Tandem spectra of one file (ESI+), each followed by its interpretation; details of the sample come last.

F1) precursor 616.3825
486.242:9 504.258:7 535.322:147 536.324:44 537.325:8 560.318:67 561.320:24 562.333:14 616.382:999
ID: Mass differences fit C4H8 to 560.318. Formula candidates: C33H55NNaO8+, score 0.11. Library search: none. Retention 6.3 min.

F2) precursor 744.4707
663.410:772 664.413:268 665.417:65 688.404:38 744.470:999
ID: Formula candidates: C42H66NO10+, score 0.10. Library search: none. Retention 6.7 min.

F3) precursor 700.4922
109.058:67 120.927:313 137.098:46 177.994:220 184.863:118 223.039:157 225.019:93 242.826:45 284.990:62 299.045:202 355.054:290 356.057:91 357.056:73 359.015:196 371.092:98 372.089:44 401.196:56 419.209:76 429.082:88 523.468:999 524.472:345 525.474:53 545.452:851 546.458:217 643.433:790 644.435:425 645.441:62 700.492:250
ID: Likely formula C36H72NO8P ([M+Na]+, ion C36H72NNaO8P+). Class: Glycerophospholipids. Retention 6.9 min.
Assigned peaks: m/z 700.492 C36H72NNaO8P+ precursor; m/z 645.441 C33H67NaO8P+ loss of C3H5N; m/z 643.433 C33H65NaO8P+ loss of C3H7N
Ranked candidates for C36H72NO8P [M+Na]+: CCCCCCCCCCCCCCC(=O)OCC(COP(=O)(O)OCCNC)OC(=O)CCCCCCCCCCCCCC (30%); CCCCCCCCCCCCCCCC(=O)OC(COC(=O)CCCCCCCCCCCCC)COP(=O)(O)OCCNC (6%); CCCCCCCCCCCCCCCC(=O)OCC(COP(=O)(O)OCCNC)OC(=O)CCCCCCCCCCCCC (6%); CCCCCCCCCCCCCCC(=O)OCC(COP(=O)(O)OCCCN)OC(=O)CCCCCCCCCCCCCC (3%); other (55%)

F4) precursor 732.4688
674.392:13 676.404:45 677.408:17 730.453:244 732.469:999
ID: Mass differences fit C4H8 to 676.404. Formula candidates: C41H66NO10+, score 0.14. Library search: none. Retention 6.6 min.

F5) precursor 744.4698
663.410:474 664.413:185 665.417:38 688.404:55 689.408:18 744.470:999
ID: Mass differences fit C4H8 to 688.404. Formula candidates: C42H66NO10+, score 0.12. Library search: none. Retention 6.7 min.

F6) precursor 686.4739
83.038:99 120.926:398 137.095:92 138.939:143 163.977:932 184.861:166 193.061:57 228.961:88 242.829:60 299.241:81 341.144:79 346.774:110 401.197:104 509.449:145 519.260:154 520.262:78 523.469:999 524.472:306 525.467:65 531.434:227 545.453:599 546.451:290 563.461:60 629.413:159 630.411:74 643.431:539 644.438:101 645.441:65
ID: Probably PE 30:0, C35H70NO8P, as [M+Na]+. Retention 6.5 min.
Assigned peaks: m/z 645.441 C33H67NaO8P+ loss of C2H3N; m/z 643.431 C33H65NaO8P+ loss of C2H5N; m/z 630.411 C31H62NNaO8P+ loss of C4H8; m/z 629.413 C32H63NaO8P+ loss of C3H7N; m/z 545.453 C33H62NaO4+; m/z 193.061 C5H15NaO4P+; m/z 137.095 C9H13O+

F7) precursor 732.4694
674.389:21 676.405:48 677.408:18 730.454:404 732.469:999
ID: Mass differences fit C4H8 to 676.405. Formula candidates: C41H66NO10+, score 0.18. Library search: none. Retention 6.6 min.

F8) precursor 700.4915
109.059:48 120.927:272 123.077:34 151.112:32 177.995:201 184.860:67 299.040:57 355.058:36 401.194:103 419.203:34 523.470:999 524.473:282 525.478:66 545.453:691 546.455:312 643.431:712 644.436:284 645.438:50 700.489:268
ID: Likely formula C36H72NO8P ([M+Na]+, ion C36H72NNaO8P+). Class: Glycerophospholipids. Retention 6.8 min.
Assigned peaks: m/z 700.489 C36H72NNaO8P+ precursor; m/z 643.431 C33H65NaO8P+ loss of C3H7N
Ranked candidates for C36H72NO8P [M+Na]+: CCCCCCCCCCCCCCC(=O)OCC(COP(=O)(O)OCCNC)OC(=O)CCCCCCCCCCCCCC (30%); CCCCCCCCCCCCCCCC(=O)OC(COC(=O)CCCCCCCCCCCCC)COP(=O)(O)OCCNC (6%); CCCCCCCCCCCCCCCC(=O)OCC(COP(=O)(O)OCCNC)OC(=O)CCCCCCCCCCCCC (6%); CCCCCCCCCCCCCCC(=O)OCC(COP(=O)(O)OCCCN)OC(=O)CCCCCCCCCCCCCC (3%); other (55%)

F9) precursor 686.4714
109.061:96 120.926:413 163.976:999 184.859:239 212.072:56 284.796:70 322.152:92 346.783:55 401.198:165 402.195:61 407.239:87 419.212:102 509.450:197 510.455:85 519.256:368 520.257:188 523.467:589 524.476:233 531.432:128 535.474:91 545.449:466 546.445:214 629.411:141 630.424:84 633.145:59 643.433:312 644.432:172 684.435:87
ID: Tentative composition C35H70NNaO8P+. Retention 6.5 min.

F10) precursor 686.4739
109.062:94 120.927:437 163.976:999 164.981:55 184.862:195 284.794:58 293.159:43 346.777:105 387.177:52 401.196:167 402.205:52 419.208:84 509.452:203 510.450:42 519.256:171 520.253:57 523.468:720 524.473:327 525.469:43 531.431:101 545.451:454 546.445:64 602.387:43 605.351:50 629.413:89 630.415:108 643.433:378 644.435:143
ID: Tentative composition C35H70NNaO8P+. Retention 6.5 min.
Assigned peaks: m/z 643.433 C33H65NaO8P+ loss of C2H5N; m/z 630.415 C31H62NNaO8P+ loss of C4H8; m/z 629.413 C32H63NaO8P+ loss of C3H7N; m/z 545.451 C33H62NaO4+; m/z 402.205 C17H34NNaO6P+; m/z 109.062 C5H10NaO+

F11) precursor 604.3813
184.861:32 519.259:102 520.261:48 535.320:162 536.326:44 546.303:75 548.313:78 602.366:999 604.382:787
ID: Formula candidates: C41H50NO3+, score 0.08. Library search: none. Retention 6.3 min.

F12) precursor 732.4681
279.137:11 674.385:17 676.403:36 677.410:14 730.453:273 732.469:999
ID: Mass differences fit C4H8 to 676.403. Formula candidates: C39H67NNaO10+, score 0.22; C41H66NO10+, score 0.18. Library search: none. Retention 6.6 min.

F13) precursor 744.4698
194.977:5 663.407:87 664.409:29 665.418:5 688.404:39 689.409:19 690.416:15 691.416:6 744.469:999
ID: Mass differences fit C4H8 to 688.404. Formula candidates: C35H71NO13P+, score 0.14; C42H66NO10+, score 0.09. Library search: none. Retention 6.7 min.

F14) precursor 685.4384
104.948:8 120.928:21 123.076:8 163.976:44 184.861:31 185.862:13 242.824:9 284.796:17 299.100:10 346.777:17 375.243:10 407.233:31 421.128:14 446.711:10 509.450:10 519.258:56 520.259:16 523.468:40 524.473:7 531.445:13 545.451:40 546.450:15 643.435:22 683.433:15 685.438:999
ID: Tentative composition C42H63NaO4P+. This ion alone may not settle the call. Retention 6.9 min.

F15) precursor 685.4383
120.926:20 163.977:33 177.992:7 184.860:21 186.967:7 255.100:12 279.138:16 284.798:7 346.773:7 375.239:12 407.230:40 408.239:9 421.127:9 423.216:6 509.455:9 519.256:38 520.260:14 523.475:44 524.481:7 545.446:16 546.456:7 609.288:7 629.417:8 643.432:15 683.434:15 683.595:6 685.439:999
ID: Tentative composition C42H63NaO4P+. This ion alone may not settle the call. Retention 6.9 min.

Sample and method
Sample origin: Pseudomonas fluorescens
Acquired on: impact HD
Study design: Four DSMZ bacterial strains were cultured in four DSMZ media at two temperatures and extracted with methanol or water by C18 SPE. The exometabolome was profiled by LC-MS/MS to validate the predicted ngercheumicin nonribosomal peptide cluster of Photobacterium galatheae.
Sample: strain: DSM 106121; extract: methanol; setting: growth temperature 28 C; medium: DSMZ medium 535
Project: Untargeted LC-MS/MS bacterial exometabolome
